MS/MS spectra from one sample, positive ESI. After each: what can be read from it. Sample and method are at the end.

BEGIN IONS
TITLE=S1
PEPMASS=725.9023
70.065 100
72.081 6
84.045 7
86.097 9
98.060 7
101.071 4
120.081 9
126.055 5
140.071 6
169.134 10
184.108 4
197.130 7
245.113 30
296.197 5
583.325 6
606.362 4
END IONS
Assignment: By mass alone: 169.134 C9H17N2O+, 140.071 C7H10NO2+, 126.055 C6H8NO2+, 120.081 C8H10N+, 98.060 C5H8NO+, 86.097 C5H12N+, 84.045 C4H6NO+, 72.081 C4H10N+, 70.065 C4H8N+. Commonly read as 70.065 (proline immonium), though other structures fit. No formula scored well. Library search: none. RT 4.8 min.

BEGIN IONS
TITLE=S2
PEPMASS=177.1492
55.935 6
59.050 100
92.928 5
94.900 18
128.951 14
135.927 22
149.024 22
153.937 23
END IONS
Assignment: Tentative composition C9H21O3+. (p = 0.53). RT 5.1 min.
Peak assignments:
- 59.050: C3H7O+ (C6H14O2 lost)

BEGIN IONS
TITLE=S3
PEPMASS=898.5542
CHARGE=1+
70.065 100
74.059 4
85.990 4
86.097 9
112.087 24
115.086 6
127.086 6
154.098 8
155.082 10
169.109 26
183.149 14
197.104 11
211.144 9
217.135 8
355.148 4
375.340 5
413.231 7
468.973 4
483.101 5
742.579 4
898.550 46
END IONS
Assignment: [M+H]+ of C44H71N11O9; a weak lead is CCC(C)C(NC(=O)C1CCCN1C(=O)C(Cc1ccccc1)NC(=O)C1CCCN1C(=O)CNC(=O)C(N)CCCN=C(N)N)C(=O)NC(CC(C)C)C(=O)NC(C(=O)O)C(C)C or something close to it. Likely class: Polypeptides. (p = 0.50). RT 4.6 min.
Peak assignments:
- 70.065: C4H8N+
- 86.097: C5H12N+
- 112.087: C5H10N3+
- 115.086: C5H11N2O+
- 127.086: C6H11N2O+
- 154.098: C7H12N3O+
- 155.082: C7H11N2O2+
- 169.109: C7H13N4O+
- 183.149: C10H19N2O+
- 197.104: C8H13N4O2+
- 211.144: C11H19N2O2+
- 217.135: C13H17N2O+
- 413.231: C21H29N6O3+
- 898.550: precursor
Structure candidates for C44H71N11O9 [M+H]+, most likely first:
- CCC(C)C(NC(=O)C1CCCN1C(=O)C(Cc1ccccc1)NC(=O)C1CCCN1C(=O)CNC(=O)C(N)CCCN=C(N)N)C(=O)NC(CC(C)C)C(=O)NC(C(=O)O)C(C)C: 0.15
- CCC(C)C(NC(=O)C(NC(=O)C1CCCN1C(=O)C(Cc1ccccc1)NC(=O)C1CCCN1C(=O)CNC(=O)C(N)CCCN=C(N)N)C(C)CC)C(=O)NC(C(=O)O)C(C)C: 0.04
- CC(C)CC(NC(=O)C(CC(C)C)NC(=O)C1CCCN1C(=O)C(Cc1ccccc1)NC(=O)C1CCCN1C(=O)CNC(=O)C(N)CCCN=C(N)N)C(=O)NC(C(=O)O)C(C)C (in silico): 0.03
- none of these: 0.78

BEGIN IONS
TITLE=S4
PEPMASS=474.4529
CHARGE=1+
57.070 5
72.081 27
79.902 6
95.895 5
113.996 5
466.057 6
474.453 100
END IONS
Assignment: Tentative composition C28H60NO4+. (p = 0.50). RT 7.4 min.
Peak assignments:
- 57.070: C4H9+
- 72.081: C4H10N+
- 474.453: precursor

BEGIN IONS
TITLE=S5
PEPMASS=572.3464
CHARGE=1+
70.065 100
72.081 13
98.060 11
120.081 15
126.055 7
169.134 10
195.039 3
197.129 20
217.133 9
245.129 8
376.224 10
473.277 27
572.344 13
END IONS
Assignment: [M+H]+ of C30H45N5O6; a weak lead is CC(C)CC(NC(=O)C(Cc1ccccc1)NC(=O)C1CCCN1C(=O)C1CCCN1C(=O)C(N)C(C)C)C(=O)O or something close to it. (p = 0.59). RT 4.7 min.
Peak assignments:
- 70.065: C4H8N+
- 72.081: C4H10N+
- 98.060: C5H8NO+
- 120.081: C8H10N+
- 126.055: C6H8NO2+
- 169.134: C9H17N2O+
- 197.129: C10H17N2O2+
- 217.133: C13H17N2O+
- 245.129: C14H17N2O2+
- 376.224: C20H30N3O4+ (C10H16N2O2 lost)
- 473.277: C25H37N4O5+ (C5H9NO lost)
- 572.344: precursor
Structure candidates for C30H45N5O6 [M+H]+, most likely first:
- CC(C)CC(NC(=O)C(Cc1ccccc1)NC(=O)C1CCCN1C(=O)C1CCCN1C(=O)C(N)C(C)C)C(=O)O: 0.59
- none of these: 0.41

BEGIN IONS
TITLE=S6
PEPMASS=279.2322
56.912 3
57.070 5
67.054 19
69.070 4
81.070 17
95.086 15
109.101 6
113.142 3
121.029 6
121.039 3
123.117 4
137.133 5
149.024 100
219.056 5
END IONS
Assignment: The ion is C18H31O2+. Much of the strong signal is not assigned to this ion. RT 7.3 min.

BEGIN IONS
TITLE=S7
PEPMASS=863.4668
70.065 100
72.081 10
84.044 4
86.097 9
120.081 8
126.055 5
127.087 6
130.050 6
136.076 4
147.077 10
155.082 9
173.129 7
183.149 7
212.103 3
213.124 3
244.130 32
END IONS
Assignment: By mass alone: 173.129 C8H17N2O2+, 155.082 C7H11N2O2+, 147.077 C5H11N2O3+, 130.050 C5H8NO3+, 127.087 C6H11N2O+, 120.081 C8H10N+, 86.097 C5H12N+, 72.081 C4H10N+, 70.065 C4H8N+. Commonly read as 70.065 (proline immonium), though other structures fit. No formula scored well. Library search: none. RT 4.8 min.

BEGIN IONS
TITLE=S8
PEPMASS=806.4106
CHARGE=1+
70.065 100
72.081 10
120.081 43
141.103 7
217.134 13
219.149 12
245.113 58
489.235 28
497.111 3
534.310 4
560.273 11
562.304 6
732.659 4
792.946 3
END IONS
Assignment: [M+H]+ of C41H55N7O10; probably CC(NC(=O)C(NC(=O)C(N)Cc1ccccc1)C(C)C)C(=O)N1CCCC1C(=O)NC(Cc1ccccc1)C(=O)N1CCCC1C(=O)NC(CCC(=O)O)C(=O)O or a near isomer. Likely class: Carboxylic acids and derivatives. (p = 0.72). RT 4.5 min.
Peak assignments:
- 70.065: C4H8N+
- 72.081: C4H10N+
- 120.081: C8H10N+
- 141.103: C7H13N2O+
- 217.134: C13H17N2O+
- 219.149: C13H19N2O+
- 245.113: C10H17N2O5+
- 489.235: C24H33N4O7+
- 560.273: C27H38N5O8+
Structure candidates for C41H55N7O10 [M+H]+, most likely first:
- CC(NC(=O)C(NC(=O)C(N)Cc1ccccc1)C(C)C)C(=O)N1CCCC1C(=O)NC(Cc1ccccc1)C(=O)N1CCCC1C(=O)NC(CCC(=O)O)C(=O)O: 0.72
- none of these: 0.28

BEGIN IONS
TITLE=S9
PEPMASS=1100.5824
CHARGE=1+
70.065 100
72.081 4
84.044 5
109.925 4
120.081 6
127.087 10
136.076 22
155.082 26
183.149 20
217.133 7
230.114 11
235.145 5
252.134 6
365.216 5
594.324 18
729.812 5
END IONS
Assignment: [M+H]+ of C55H77N11O13; a weak lead is CCC(C)C(NC(=O)C1CCCN1C(=O)CNC(=O)C1CCCN1C(=O)C(Cc1ccccc1)NC(=O)C1CCCN1C(=O)C(Cc1ccc(O)cc1)NC(=O)C(N)C(C)C)C(=O)N1CCCC1C(=O)NC(CC(N)=O)C(=O)O or something close to it. Likely class: Carboxylic acids and derivatives. (p = 0.53). RT 4.6 min.
Peak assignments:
- 70.065: C4H8N+
- 84.044: C4H6NO+
- 120.081: C8H10N+
- 127.087: C6H11N2O+
- 136.076: C8H10NO+
- 155.082: C7H11N2O2+
- 183.149: C10H19N2O+
- 217.133: C13H17N2O+
- 230.114: C9H16N3O4+
- 235.145: C13H19N2O2+
- 252.134: C12H18N3O3+
Structure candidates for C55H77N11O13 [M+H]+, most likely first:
- CCC(C)C(NC(=O)C1CCCN1C(=O)CNC(=O)C1CCCN1C(=O)C(Cc1ccccc1)NC(=O)C1CCCN1C(=O)C(Cc1ccc(O)cc1)NC(=O)C(N)C(C)C)C(=O)N1CCCC1C(=O)NC(CC(N)=O)C(=O)O: 0.53
- none of these: 0.47

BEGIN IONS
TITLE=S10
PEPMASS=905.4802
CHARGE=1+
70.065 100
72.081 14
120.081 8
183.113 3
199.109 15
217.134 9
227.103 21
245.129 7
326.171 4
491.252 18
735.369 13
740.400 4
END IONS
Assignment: [M+H]+ of C46H64N8O11; a weak lead is CC(NC(=O)C(N)C(C)C)C(=O)N1CCCC1C(=O)NC(Cc1ccccc1)C(=O)N1CCCC1C(=O)NC(CCC(=O)O)C(=O)NC(C(=O)NC(Cc1ccccc1)C(=O)O)C(C)C or something close to it. Likely class: Carboxylic acids and derivatives. (p = 0.52). RT 4.9 min.
Peak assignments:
- 70.065: C4H8N+
- 72.081: C4H10N+
- 120.081: C8H10N+
- 199.109: C9H15N2O3+
- 217.134: C13H17N2O+
- 227.103: C10H15N2O4+
- 245.129: C14H17N2O2+
- 326.171: C15H24N3O5+
Structure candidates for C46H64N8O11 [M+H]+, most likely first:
- CC(NC(=O)C(N)C(C)C)C(=O)N1CCCC1C(=O)NC(Cc1ccccc1)C(=O)N1CCCC1C(=O)NC(CCC(=O)O)C(=O)NC(C(=O)NC(Cc1ccccc1)C(=O)O)C(C)C: 0.33
- CC(NC(=O)C(NC(=O)C(N)Cc1ccccc1)C(C)C)C(=O)N1CCCC1C(=O)NC(Cc1ccccc1)C(=O)N1CCCC1C(=O)NC(CCC(=O)O)C(=O)NC(C(=O)O)C(C)C: 0.04
- none of these: 0.63

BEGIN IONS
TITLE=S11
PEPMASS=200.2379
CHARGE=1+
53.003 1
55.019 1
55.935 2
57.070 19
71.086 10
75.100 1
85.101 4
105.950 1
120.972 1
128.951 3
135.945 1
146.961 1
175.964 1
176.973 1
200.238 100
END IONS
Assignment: The ion is C13H30N+. Likely class: Organonitrogen compounds. A better scan would help confirm this. (p = 0.98). RT 6.1 min.
Peak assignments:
- 57.070: C4H9+ (C9H21N lost)
- 71.086: C5H11+ (C8H19N lost)
- 85.101: C6H13+ (C7H17N lost)
- 200.238: precursor

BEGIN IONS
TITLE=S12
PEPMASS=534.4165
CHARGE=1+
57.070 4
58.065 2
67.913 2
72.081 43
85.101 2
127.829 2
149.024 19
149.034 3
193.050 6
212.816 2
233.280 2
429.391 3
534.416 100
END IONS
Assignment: By mass alone: 85.101 C6H13+, 72.081 C4H10N+, 58.065 C3H8N+, 57.070 C4H9+. No formula scored well. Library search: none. RT 7.5 min.

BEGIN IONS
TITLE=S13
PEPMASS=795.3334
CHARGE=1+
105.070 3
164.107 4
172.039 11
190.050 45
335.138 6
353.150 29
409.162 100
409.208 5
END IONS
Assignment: Ion C44H52NaO12+, likely [2M+Na]+ of C22H26O6; structure open. This ion alone may not settle the call. (p = 0.80). RT 6.2 min.
Peak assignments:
- 409.162: C22H26NaO6+
- 409.208: C18H33O10+

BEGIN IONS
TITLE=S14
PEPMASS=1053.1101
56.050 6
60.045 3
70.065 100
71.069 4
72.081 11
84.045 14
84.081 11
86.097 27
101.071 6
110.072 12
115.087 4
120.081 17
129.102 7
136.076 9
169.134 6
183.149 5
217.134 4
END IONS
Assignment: By mass alone: 169.134 C9H17N2O+, 136.076 C8H10NO+, 129.102 C6H13N2O+, 120.081 C8H10N+, 110.072 C5H8N3+, 101.071 C4H9N2O+, 86.097 C5H12N+, 84.081 C5H10N+, 84.045 C4H6NO+, 72.081 C4H10N+, 70.065 C4H8N+, 56.050 C3H6N+. Commonly read as 120.081 (phenylalanine immonium), 86.097 (leucine or isoleucine immonium), 70.065 (proline immonium), though other structures fit. No formula scored well. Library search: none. RT 5.1 min.

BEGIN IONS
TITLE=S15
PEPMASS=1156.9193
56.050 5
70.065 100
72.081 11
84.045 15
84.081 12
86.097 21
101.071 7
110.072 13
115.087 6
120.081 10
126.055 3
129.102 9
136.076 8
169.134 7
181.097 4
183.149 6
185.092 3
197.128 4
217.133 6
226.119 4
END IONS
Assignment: By mass alone: 169.134 C9H17N2O+, 136.076 C8H10NO+, 129.102 C6H13N2O+, 120.081 C8H10N+, 115.087 C5H11N2O+, 110.072 C5H8N3+, 101.071 C4H9N2O+, 86.097 C5H12N+, 84.081 C5H10N+, 84.045 C4H6NO+, 72.081 C4H10N+, 70.065 C4H8N+. Commonly read as 86.097 (leucine or isoleucine immonium), 84.045 (glutamate or glutamine fragment), 70.065 (proline immonium), though other structures fit. No formula scored well. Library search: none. RT 5.1 min.

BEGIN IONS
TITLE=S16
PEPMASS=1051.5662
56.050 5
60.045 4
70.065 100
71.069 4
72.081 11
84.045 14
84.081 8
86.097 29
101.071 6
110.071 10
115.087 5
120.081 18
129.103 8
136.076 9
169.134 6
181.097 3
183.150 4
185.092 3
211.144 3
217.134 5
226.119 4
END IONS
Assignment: By mass alone: 169.134 C9H17N2O+, 136.076 C8H10NO+, 129.103 C6H13N2O+, 120.081 C8H10N+, 110.071 C5H8N3+, 101.071 C4H9N2O+, 86.097 C5H12N+, 84.081 C5H10N+, 84.045 C4H6NO+, 72.081 C4H10N+, 70.065 C4H8N+, 56.050 C3H6N+. Commonly read as 120.081 (phenylalanine immonium), 86.097 (leucine or isoleucine immonium), 70.065 (proline immonium), though other structures fit. No formula scored well. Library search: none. RT 5.1 min.

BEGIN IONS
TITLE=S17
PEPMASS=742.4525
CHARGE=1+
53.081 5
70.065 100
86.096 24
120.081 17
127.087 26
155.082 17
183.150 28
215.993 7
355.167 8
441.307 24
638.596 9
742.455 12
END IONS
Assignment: By mass alone: 155.082 C7H11N2O2+, 127.087 C6H11N2O+, 120.081 C8H10N+, 86.096 C5H12N+, 70.065 C4H8N+. Commonly read as 120.081 (phenylalanine immonium), 86.096 (leucine or isoleucine immonium), 70.065 (proline immonium), though other structures fit. No formula scored well. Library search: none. RT 5.0 min.

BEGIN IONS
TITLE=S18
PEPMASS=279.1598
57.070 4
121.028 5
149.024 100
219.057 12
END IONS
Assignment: [M+H]+ of C16H22O4; probably Dibutyl phthalate, CCCCOC(=O)c1ccccc1C(=O)OCCCC or a near isomer. Likely class: Benzene and substituted derivatives. (p = 0.82). RT 6.1 min.
Peak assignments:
- 121.028: C7H5O2+ (C9H18O2 lost)
- 149.024: C8H5O3+ (C8H18O lost)
Structure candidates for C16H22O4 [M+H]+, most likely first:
- Dibutyl phthalate, CCCCOC(=O)c1ccccc1C(=O)OCCCC: 0.82
- Diisobutyl phthalate, CC(C)COC(=O)c1ccccc1C(=O)OCC(C)C: 0.06
- none of these: 0.12

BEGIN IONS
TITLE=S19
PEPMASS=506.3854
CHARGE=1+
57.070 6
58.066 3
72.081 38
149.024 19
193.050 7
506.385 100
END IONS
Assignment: Tentative composition C30H52NO5+. (p = 0.53). RT 7.1 min.
Peak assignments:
- 57.070: C4H9+
- 58.066: C3H8N+
- 72.081: C4H10N+
- 149.024: C8H5O3+
- 193.050: C10H9O4+
- 506.385: precursor

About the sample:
Source: Homo sapiens
Mass spectrometer: Q Exactive
Clinical group: cystic fibrosis
Data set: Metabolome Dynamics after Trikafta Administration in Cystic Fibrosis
